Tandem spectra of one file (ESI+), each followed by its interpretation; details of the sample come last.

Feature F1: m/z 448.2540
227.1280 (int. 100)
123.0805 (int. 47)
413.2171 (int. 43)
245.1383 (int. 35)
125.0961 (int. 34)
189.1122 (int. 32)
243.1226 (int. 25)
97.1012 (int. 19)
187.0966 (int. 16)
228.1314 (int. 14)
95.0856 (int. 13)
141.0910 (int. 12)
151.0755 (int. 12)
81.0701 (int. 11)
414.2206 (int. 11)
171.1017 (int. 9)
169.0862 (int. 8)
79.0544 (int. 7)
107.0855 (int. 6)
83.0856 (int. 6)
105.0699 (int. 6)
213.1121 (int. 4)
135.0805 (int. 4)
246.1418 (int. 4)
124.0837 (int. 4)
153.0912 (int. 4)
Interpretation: Ion formula probably C21H38NO9+. Retention time: 173 s.
Annotated peaks: 413.2171: C21H33O8+ (loss of H2O + NH3); 245.1383: C12H21O5+; 243.1226: C12H19O5+; 227.1280: C12H19O4+; 213.1121: C11H17O4+; 189.1122: C9H17O4+; 187.0966: C9H15O4+; 171.1017: C9H15O3+; 169.0862: C9H13O3+; 153.0912: C9H13O2+; 151.0755: C9H11O2+; 141.0910: C8H13O2+; 135.0805: C9H11O+; 125.0961: C8H13O+; 107.0855: C8H11+; 105.0699: C8H9+; 97.1012: C7H13+; 95.0856: C7H11+; 83.0856: C6H11+; 81.0701: C6H9+; 79.0544: C6H7+

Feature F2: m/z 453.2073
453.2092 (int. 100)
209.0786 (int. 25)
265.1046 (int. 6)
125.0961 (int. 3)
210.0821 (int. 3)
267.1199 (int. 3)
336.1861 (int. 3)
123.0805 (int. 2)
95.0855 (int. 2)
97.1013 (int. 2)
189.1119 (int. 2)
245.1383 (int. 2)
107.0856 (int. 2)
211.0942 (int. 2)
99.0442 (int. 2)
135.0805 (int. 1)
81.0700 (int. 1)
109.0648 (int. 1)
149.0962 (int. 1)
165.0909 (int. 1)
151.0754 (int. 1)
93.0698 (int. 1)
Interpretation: Likely formula C21H34O9 ([M+Na]+, ion C21H34NaO9+). Confidence 0.87. Retention time: 173 s.
Annotated peaks: 453.2092: C21H34NaO9+ (precursor); 267.1199: C12H20NaO5+; 265.1046: C12H18NaO5+; 245.1383: C12H21O5+; 211.0942: C9H16NaO4+; 209.0786: C9H14NaO4+; 189.1119: C9H17O4+; 165.0909: C10H13O2+; 151.0754: C9H11O2+; 149.0962: C10H13O+; 135.0805: C9H11O+; 125.0961: C8H13O+; 109.0648: C7H9O+; 107.0856: C8H11+; 99.0442: C5H7O2+; 97.1013: C7H13+; 95.0855: C7H11+; 93.0698: C7H9+; 81.0700: C6H9+

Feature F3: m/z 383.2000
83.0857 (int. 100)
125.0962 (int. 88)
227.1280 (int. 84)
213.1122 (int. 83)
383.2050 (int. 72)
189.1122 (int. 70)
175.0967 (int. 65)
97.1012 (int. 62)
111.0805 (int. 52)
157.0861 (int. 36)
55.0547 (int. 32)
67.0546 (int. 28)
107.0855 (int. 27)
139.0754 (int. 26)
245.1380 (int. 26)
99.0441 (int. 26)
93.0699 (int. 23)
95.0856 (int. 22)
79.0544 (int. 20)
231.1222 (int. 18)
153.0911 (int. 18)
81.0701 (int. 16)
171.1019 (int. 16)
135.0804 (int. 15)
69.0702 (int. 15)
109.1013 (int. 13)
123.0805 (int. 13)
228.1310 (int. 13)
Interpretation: Fragments with one fitting formula: 171.1019 C9H15O3+, 157.0861 C8H13O3+, 135.0804 C9H11O+, 125.0962 C8H13O+, 111.0805 C7H11O+, 109.1013 C8H13+, 107.0855 C8H11+, 99.0441 C5H7O2+, 97.1012 C7H13+, 95.0856 C7H11+, 93.0699 C7H9+, 83.0857 C6H11+, 81.0701 C6H9+, 79.0544 C6H7+, 69.0702 C5H9+, 67.0546 C5H7+, 55.0547 C4H7+. Tentative formulas, best first: C19H31N2O4S+, score 0.37. Retention time: 173 s.

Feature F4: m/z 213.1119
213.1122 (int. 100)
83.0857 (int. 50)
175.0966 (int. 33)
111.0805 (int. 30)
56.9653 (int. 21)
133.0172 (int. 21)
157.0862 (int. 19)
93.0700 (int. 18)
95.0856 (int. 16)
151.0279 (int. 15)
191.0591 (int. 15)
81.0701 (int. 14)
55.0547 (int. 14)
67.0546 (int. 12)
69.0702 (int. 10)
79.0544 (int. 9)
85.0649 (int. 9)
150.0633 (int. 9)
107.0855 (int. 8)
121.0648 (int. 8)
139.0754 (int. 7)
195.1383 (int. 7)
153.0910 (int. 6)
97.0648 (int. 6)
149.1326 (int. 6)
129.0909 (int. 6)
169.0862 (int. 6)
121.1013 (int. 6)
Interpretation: Likely formula C11H16O4 ([M+H]+, ion C11H17O4+). Confidence 0.78. Retention time: 173 s.
Annotated peaks: 213.1122: C11H17O4+ (precursor); 175.0966: C8H15O4+ (loss of C3H2); 169.0862: C9H13O3+ (loss of C2H4O); 157.0862: C8H13O3+ (loss of C3H4O); 153.0910: C9H13O2+ (loss of C2H4O2); 139.0754: C8H11O2+ (loss of C3H6O2); 129.0909: C7H13O2+ (loss of C4H4O2); 121.1013: C9H13+ (loss of C2H4O4); 121.0648: C8H9O+ (loss of C3H8O3); 111.0805: C7H11O+; 107.0855: C8H11+; 97.0648: C6H9O+; 95.0856: C7H11+; 93.0700: C7H9+; 85.0649: C5H9O+; 83.0857: C6H11+; 81.0701: C6H9+; 79.0544: C6H7+; 69.0702: C5H9+; 67.0546: C5H7+; 55.0547: C4H7+
Possible structures for C11H16O4 [M+H]+ (probability): 8-oxo-8-prop-2-ynoxyoctanoic acid, C#CCOC(=O)CCCCCCC(=O)O: 0.26; other: 0.74

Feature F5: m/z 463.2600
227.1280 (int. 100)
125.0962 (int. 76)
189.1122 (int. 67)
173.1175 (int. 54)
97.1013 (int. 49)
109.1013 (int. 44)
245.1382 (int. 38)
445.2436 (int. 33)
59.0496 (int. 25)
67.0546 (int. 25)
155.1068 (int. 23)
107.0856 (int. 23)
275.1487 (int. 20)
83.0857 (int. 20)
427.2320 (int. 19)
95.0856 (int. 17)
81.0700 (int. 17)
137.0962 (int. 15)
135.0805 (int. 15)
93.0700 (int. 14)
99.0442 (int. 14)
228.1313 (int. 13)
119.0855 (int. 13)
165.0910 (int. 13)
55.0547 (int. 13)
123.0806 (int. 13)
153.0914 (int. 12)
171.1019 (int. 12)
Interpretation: Fragments with one fitting formula: 173.1175 C9H17O3+, 171.1019 C9H15O3+, 155.1068 C9H15O2+, 137.0962 C9H13O+, 135.0805 C9H11O+, 125.0962 C8H13O+, 119.0855 C9H11+, 109.1013 C8H13+, 107.0856 C8H11+, 99.0442 C5H7O2+, 97.1013 C7H13+, 95.0856 C7H11+, 93.0700 C7H9+, 83.0857 C6H11+, 81.0700 C6H9+, 67.0546 C5H7+, 59.0496 C3H7O+, 55.0547 C4H7+. Retention time: 174 s.

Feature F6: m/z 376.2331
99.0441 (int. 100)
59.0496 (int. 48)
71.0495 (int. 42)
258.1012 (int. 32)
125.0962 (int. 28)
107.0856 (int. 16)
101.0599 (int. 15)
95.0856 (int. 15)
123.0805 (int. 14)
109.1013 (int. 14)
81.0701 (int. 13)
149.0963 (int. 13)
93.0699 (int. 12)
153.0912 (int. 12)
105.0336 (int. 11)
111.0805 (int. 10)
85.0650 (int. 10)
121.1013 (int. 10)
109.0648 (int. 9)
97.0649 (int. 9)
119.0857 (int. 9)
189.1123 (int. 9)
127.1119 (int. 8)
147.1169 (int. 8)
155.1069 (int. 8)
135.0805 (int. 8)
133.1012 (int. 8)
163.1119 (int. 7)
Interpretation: Likely formula C18H30O7 ([M+NH4]+, ion C18H34NO7+). A better scan would help confirm this. Confidence 0.81. Retention time: 174 s.
Annotated peaks: 189.1123: C9H17O4+; 163.1119: C11H15O+; 155.1069: C9H15O2+; 153.0912: C9H13O2+; 149.0963: C10H13O+; 147.1169: C11H15+; 135.0805: C9H11O+; 133.1012: C10H13+; 127.1119: C8H15O+; 125.0962: C8H13O+; 121.1013: C9H13+; 119.0857: C9H11+; 111.0805: C7H11O+; 109.1013: C8H13+; 109.0648: C7H9O+; 107.0856: C8H11+; 105.0336: C7H5O+; 101.0599: C5H9O2+; 99.0441: C5H7O2+; 97.0649: C6H9O+; 95.0856: C7H11+; 93.0699: C7H9+; 85.0650: C5H9O+; 81.0701: C6H9+; 71.0495: C4H7O+; 59.0496: C3H7O+

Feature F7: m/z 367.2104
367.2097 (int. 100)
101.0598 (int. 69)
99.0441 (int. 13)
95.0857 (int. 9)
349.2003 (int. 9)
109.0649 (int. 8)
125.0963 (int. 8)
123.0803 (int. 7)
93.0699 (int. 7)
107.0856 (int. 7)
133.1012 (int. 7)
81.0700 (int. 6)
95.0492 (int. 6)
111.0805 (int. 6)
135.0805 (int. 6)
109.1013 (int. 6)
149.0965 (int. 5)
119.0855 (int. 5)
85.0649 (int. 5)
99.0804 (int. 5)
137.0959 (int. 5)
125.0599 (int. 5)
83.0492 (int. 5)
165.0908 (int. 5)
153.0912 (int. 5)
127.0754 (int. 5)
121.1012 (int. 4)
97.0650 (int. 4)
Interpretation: Likely formula C18H32O6 ([M+Na]+, ion C18H32NaO6+). Another ion of the same compound would help confirm this. Confidence 0.90. Retention time: 174 s.
Annotated peaks: 367.2097: C18H32NaO6+ (precursor); 349.2003: C18H30NaO5+ (loss of H2O); 165.0908: C10H13O2+; 153.0912: C9H13O2+; 149.0965: C10H13O+; 137.0959: C9H13O+; 135.0805: C9H11O+; 133.1012: C10H13+; 127.0754: C7H11O2+; 125.0963: C8H13O+; 125.0599: C7H9O2+; 121.1012: C9H13+; 119.0855: C9H11+; 111.0805: C7H11O+; 109.1013: C8H13+; 109.0649: C7H9O+; 107.0856: C8H11+; 101.0598: C5H9O2+; 99.0804: C6H11O+; 99.0441: C5H7O2+; 97.0650: C6H9O+; 95.0857: C7H11+; 95.0492: C6H7O+; 93.0699: C7H9+; 85.0649: C5H9O+; 83.0492: C5H7O+; 81.0700: C6H9+

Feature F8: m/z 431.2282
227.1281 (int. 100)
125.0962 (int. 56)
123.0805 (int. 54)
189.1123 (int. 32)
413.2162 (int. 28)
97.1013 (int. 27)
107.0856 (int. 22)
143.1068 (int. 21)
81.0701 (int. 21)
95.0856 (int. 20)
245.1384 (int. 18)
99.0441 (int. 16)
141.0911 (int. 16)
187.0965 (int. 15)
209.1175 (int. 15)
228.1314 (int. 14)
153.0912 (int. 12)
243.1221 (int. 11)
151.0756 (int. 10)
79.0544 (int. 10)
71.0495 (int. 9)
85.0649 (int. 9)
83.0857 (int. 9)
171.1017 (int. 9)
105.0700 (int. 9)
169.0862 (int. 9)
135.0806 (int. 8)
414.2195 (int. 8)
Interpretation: Ion formula probably C21H35O9+. Retention time: 175 s.
Annotated peaks: 413.2162: C21H33O8+ (loss of H2O); 245.1384: C12H21O5+; 243.1221: C12H19O5+; 227.1281: C12H19O4+; 209.1175: C12H17O3+; 189.1123: C9H17O4+; 187.0965: C9H15O4+; 171.1017: C9H15O3+; 169.0862: C9H13O3+; 153.0912: C9H13O2+; 151.0756: C9H11O2+; 143.1068: C8H15O2+; 141.0911: C8H13O2+; 135.0806: C9H11O+; 125.0962: C8H13O+; 107.0856: C8H11+; 105.0700: C8H9+; 99.0441: C5H7O2+; 97.1013: C7H13+; 95.0856: C7H11+; 85.0649: C5H9O+; 83.0857: C6H11+; 81.0701: C6H9+; 79.0544: C6H7+; 71.0495: C4H7O+

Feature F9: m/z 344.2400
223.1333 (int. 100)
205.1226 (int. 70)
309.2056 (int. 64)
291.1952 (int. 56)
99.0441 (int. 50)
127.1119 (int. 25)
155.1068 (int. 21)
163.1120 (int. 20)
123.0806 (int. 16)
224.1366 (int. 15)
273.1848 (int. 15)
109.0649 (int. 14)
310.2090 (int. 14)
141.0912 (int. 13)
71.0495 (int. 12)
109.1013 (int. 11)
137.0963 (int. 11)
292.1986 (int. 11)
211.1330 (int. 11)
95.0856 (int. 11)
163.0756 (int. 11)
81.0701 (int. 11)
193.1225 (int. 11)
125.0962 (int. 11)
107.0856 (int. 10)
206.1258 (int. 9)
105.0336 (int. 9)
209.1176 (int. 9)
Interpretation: Fragments with one fitting formula: 141.0912 C8H13O2+, 137.0963 C9H13O+, 127.1119 C8H15O+, 125.0962 C8H13O+, 109.1013 C8H13+, 109.0649 C7H9O+, 107.0856 C8H11+, 99.0441 C5H7O2+, 95.0856 C7H11+, 81.0701 C6H9+, 71.0495 C4H7O+. Retention time: 175 s.

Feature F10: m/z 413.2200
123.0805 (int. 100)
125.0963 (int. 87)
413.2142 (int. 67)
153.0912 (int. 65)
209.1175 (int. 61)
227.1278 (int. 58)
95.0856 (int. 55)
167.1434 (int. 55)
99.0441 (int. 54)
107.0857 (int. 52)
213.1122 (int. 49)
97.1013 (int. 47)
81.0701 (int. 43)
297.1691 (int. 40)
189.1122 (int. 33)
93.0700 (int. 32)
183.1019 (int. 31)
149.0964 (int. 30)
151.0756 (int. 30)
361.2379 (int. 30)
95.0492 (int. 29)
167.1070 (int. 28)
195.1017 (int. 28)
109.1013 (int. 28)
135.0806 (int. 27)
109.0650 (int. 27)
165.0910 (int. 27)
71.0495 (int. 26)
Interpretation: Fragments with one fitting formula: 167.1434 C11H19O+, 149.0964 C10H13O+, 135.0806 C9H11O+, 125.0963 C8H13O+, 109.1013 C8H13+, 109.0650 C7H9O+, 107.0857 C8H11+, 99.0441 C5H7O2+, 97.1013 C7H13+, 95.0856 C7H11+, 95.0492 C6H7O+, 93.0700 C7H9+, 81.0701 C6H9+, 71.0495 C4H7O+. Tentative formulas, best first: C18H37O8S+, score 0.08. Retention time: 176 s.

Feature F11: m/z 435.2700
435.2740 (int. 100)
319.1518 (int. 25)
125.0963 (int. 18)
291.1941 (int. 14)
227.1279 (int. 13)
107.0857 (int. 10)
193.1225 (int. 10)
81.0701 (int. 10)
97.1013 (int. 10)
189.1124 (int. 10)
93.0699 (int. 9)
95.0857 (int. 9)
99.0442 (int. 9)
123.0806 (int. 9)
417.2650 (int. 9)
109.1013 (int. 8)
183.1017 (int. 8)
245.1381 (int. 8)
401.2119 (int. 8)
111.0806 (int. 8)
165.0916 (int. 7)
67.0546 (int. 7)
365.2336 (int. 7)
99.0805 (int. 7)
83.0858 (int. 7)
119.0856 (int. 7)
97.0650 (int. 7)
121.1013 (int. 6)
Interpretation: Fragments with one fitting formula: 165.0916 C10H13O2+, 125.0963 C8H13O+, 121.1013 C9H13+, 119.0856 C9H11+, 111.0806 C7H11O+, 109.1013 C8H13+, 107.0857 C8H11+, 99.0805 C6H11O+, 99.0442 C5H7O2+, 97.1013 C7H13+, 97.0650 C6H9O+, 95.0857 C7H11+, 93.0699 C7H9+, 83.0858 C6H11+, 81.0701 C6H9+, 67.0546 C5H7+. Retention time: 176 s.

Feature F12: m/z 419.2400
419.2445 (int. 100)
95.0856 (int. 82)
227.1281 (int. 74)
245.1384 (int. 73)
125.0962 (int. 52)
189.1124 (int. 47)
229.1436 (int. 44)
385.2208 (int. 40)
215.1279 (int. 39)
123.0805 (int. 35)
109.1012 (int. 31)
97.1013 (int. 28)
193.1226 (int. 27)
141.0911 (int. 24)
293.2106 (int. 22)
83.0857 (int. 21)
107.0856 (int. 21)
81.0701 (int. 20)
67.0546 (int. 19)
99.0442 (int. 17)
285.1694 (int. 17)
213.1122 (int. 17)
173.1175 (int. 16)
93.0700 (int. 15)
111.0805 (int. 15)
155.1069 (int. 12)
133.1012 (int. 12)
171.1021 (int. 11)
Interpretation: Fragments with one fitting formula: 173.1175 C9H17O3+, 171.1021 C9H15O3+, 155.1069 C9H15O2+, 141.0911 C8H13O2+, 133.1012 C10H13+, 125.0962 C8H13O+, 111.0805 C7H11O+, 109.1012 C8H13+, 107.0856 C8H11+, 99.0442 C5H7O2+, 97.1013 C7H13+, 95.0856 C7H11+, 93.0700 C7H9+, 83.0857 C6H11+, 81.0701 C6H9+, 67.0546 C5H7+. Tentative formulas, best first: C19H35N2O8+, score 0.19. Retention time: 177 s.

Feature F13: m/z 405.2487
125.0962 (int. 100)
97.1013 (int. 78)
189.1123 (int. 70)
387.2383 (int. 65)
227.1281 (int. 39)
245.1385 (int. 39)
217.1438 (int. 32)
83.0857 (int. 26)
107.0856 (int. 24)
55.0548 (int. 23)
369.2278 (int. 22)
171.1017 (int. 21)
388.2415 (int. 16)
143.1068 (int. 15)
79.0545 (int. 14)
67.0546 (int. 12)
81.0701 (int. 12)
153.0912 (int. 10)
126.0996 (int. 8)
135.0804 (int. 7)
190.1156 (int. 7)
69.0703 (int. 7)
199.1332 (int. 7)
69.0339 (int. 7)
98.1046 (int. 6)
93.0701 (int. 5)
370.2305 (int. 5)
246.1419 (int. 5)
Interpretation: Ion formula probably C20H37O8+. Retention time: 177 s.
Annotated peaks: 387.2383: C20H35O7+ (loss of H2O); 369.2278: C20H33O6+ (loss of 2 H2O); 245.1385: C12H21O5+; 227.1281: C12H19O4+; 217.1438: C11H21O4+; 199.1332: C11H19O3+; 189.1123: C9H17O4+; 171.1017: C9H15O3+; 153.0912: C9H13O2+; 143.1068: C8H15O2+; 135.0804: C9H11O+; 125.0962: C8H13O+; 107.0856: C8H11+; 97.1013: C7H13+; 93.0701: C7H9+; 83.0857: C6H11+; 81.0701: C6H9+; 79.0545: C6H7+; 69.0703: C5H9+; 69.0339: C4H5O+; 67.0546: C5H7+; 55.0548: C4H7+

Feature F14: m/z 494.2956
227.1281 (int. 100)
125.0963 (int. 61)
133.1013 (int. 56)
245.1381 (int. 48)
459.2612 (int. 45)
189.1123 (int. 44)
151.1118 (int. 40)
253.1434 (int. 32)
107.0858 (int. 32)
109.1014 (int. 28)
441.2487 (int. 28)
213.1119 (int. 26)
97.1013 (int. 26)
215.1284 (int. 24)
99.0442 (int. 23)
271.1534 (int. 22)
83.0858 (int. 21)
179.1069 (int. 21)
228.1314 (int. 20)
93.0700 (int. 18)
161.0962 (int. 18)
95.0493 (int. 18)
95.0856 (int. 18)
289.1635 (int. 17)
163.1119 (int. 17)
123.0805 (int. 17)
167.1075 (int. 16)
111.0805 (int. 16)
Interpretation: Ion formula probably C23H44NO10+. Retention time: 177 s.
Annotated peaks: 459.2612: C23H39O9+ (loss of H2O + NH3); 441.2487: C23H37O8+ (loss of 2 H2O + NH3); 271.1534: C14H23O5+; 253.1434: C14H21O4+; 245.1381: C12H21O5+; 227.1281: C12H19O4+; 215.1284: C11H19O4+; 213.1119: C11H17O4+; 189.1123: C9H17O4+; 179.1069: C11H15O2+; 167.1075: C10H15O2+; 163.1119: C11H15O+; 161.0962: C11H13O+; 151.1118: C10H15O+; 133.1013: C10H13+; 125.0963: C8H13O+; 111.0805: C7H11O+; 109.1014: C8H13+; 107.0858: C8H11+; 99.0442: C5H7O2+; 97.1013: C7H13+; 95.0856: C7H11+; 95.0493: C6H7O+; 93.0700: C7H9+; 83.0858: C6H11+

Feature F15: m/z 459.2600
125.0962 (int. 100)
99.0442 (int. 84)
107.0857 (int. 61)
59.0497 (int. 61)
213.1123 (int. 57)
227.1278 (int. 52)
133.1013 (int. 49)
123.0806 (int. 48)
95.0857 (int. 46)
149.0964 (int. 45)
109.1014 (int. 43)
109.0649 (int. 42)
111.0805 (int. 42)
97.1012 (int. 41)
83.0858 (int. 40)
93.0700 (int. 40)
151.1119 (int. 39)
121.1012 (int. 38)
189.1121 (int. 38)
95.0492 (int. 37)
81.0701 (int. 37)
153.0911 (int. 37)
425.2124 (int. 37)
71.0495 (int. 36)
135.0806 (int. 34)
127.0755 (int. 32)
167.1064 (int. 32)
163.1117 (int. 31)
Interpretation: Ion formula probably C23H39O9+. A better scan would help confirm this. Confidence 0.80. Retention time: 177 s.
Annotated peaks: 227.1278: C12H19O4+; 213.1123: C11H17O4+; 189.1121: C9H17O4+; 167.1064: C10H15O2+; 163.1117: C11H15O+; 153.0911: C9H13O2+; 151.1119: C10H15O+; 149.0964: C10H13O+; 135.0806: C9H11O+; 133.1013: C10H13+; 127.0755: C7H11O2+; 125.0962: C8H13O+; 121.1012: C9H13+; 111.0805: C7H11O+; 109.1014: C8H13+; 109.0649: C7H9O+; 107.0857: C8H11+; 99.0442: C5H7O2+; 97.1012: C7H13+; 95.0857: C7H11+; 95.0492: C6H7O+; 93.0700: C7H9+; 83.0858: C6H11+; 81.0701: C6H9+; 71.0495: C4H7O+; 59.0497: C3H7O+

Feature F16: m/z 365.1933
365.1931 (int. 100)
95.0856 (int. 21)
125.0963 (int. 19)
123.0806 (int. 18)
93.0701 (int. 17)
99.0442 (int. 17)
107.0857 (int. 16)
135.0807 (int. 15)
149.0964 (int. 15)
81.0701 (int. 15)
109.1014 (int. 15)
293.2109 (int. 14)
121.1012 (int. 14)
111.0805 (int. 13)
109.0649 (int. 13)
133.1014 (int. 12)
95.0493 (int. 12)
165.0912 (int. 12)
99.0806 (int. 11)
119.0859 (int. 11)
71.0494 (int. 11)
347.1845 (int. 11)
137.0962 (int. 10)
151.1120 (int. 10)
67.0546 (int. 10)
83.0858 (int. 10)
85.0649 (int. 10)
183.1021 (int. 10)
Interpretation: Likely formula C18H30O6 ([M+Na]+, ion C18H30NaO6+). A better scan would help confirm this. Confidence 0.90. Retention time: 178 s.
Annotated peaks: 365.1931: C18H30NaO6+ (precursor); 347.1845: C18H28NaO5+ (loss of H2O); 183.1021: C10H15O3+; 165.0912: C10H13O2+; 151.1120: C10H15O+; 149.0964: C10H13O+; 137.0962: C9H13O+; 135.0807: C9H11O+; 133.1014: C10H13+; 125.0963: C8H13O+; 121.1012: C9H13+; 119.0859: C9H11+; 111.0805: C7H11O+; 109.1014: C8H13+; 109.0649: C7H9O+; 107.0857: C8H11+; 99.0806: C6H11O+; 99.0442: C5H7O2+; 95.0856: C7H11+; 95.0493: C6H7O+; 93.0701: C7H9+; 85.0649: C5H9O+; 83.0858: C6H11+; 81.0701: C6H9+; 71.0494: C4H7O+; 67.0546: C5H7+

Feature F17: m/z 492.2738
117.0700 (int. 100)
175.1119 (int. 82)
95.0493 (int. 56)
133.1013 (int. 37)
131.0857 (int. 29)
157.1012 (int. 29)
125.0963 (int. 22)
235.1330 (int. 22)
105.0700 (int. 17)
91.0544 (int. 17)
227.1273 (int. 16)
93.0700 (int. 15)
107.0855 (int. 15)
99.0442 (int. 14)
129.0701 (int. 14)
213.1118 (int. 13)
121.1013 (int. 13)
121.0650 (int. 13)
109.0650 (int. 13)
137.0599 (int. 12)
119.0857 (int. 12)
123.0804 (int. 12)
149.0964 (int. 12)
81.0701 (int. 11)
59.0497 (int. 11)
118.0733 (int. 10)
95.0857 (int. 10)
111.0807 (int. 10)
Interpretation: Tentative formulas, best first: C30H38NO5+, score 0.69. Assuming C30H38NO5+: fragment formulas: 235.1330 C14H19O3+, 227.1273 C12H19O4+, 213.1118 C11H17O4+, 175.1119 C12H15O+, 157.1012 C12H13+, 149.0964 C10H13O+, 137.0599 C8H9O2+, 133.1013 C10H13+, 131.0857 C10H11+, 129.0701 C10H9+, 125.0963 C8H13O+, 121.1013 C9H13+, 121.0650 C8H9O+, 119.0857 C9H11+, 117.0700 C9H9+, 111.0807 C7H11O+, 109.0650 C7H9O+, 107.0855 C8H11+, 105.0700 C8H9+, 99.0442 C5H7O2+, 95.0857 C7H11+, 95.0493 C6H7O+, 93.0700 C7H9+, 91.0544 C7H7+, 81.0701 C6H9+, 59.0497 C3H7O+. Retention time: 179 s.

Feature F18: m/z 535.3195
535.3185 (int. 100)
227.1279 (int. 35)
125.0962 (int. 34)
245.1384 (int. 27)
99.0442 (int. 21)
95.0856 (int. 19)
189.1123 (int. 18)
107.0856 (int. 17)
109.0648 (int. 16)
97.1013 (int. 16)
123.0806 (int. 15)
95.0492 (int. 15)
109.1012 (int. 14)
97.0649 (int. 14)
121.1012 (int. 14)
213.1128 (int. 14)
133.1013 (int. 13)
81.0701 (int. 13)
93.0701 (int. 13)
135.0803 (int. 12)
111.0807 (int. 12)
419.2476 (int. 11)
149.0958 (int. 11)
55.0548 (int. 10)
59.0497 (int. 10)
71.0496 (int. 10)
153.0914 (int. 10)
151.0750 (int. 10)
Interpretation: Tentative formulas, best first: C30H48O6P+, score 0.55. If right, neutral C30H47O6P, [M+H]+. Assuming C30H48O6P+: fragment formulas: 153.0914 C9H13O2+, 151.0750 C9H11O2+, 149.0958 C10H13O+, 135.0803 C9H11O+, 133.1013 C10H13+, 125.0962 C8H13O+, 121.1012 C9H13+, 111.0807 C7H11O+, 109.1012 C8H13+, 109.0648 C7H9O+, 107.0856 C8H11+, 99.0442 C5H7O2+, 97.1013 C7H13+, 97.0649 C6H9O+, 95.0856 C7H11+, 95.0492 C6H7O+, 93.0701 C7H9+, 81.0701 C6H9+, 71.0496 C4H7O+, 59.0497 C3H7O+, 55.0548 C4H7+. Retention time: 179 s.

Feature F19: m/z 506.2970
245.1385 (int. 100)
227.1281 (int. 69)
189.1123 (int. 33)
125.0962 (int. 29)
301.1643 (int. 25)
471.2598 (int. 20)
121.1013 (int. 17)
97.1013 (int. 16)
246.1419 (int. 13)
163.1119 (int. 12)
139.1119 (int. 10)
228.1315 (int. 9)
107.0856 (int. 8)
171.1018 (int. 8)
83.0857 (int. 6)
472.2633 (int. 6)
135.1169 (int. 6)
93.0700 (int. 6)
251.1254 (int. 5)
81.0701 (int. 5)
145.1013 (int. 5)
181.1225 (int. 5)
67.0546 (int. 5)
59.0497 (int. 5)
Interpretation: Ion formula probably C24H44NO10+. Confidence 0.88. Retention time: 180 s.
Annotated peaks: 471.2598: C24H39O9+ (loss of H2O + NH3); 301.1643: C15H25O6+; 245.1385: C12H21O5+; 227.1281: C12H19O4+; 189.1123: C9H17O4+; 181.1225: C11H17O2+; 171.1018: C9H15O3+; 163.1119: C11H15O+; 145.1013: C11H13+; 139.1119: C9H15O+; 135.1169: C10H15+; 125.0962: C8H13O+; 121.1013: C9H13+; 107.0856: C8H11+; 97.1013: C7H13+; 93.0700: C7H9+; 83.0857: C6H11+; 81.0701: C6H9+; 67.0546: C5H7+; 59.0497: C3H7O+

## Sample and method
Species: Homo sapiens
Acquired on: Q Exactive
Method: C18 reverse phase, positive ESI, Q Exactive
Extract: ethanol-water (9:1)
Material: oral cavity swab
Time: day 6
